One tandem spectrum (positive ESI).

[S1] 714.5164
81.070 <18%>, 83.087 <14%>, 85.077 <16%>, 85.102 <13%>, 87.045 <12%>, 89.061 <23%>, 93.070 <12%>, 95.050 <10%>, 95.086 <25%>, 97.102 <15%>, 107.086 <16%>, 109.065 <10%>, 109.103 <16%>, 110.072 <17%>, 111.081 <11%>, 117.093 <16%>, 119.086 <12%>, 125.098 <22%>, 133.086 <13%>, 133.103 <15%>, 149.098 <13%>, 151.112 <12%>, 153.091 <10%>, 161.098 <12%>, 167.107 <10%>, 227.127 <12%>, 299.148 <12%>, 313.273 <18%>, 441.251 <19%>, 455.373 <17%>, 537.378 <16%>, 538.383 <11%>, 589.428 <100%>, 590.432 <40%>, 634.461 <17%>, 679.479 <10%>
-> Best ion formula, uncertain: C39H72NO10+. This scan alone may not settle the call. Observed at 361 s.

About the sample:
Listed for the study as a whole: Homo sapiens, environmental samples
Instrument: Orbitrap (Q-Exactive)
Preparation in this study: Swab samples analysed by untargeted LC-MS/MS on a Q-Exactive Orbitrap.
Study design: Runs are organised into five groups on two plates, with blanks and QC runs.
Material: swab
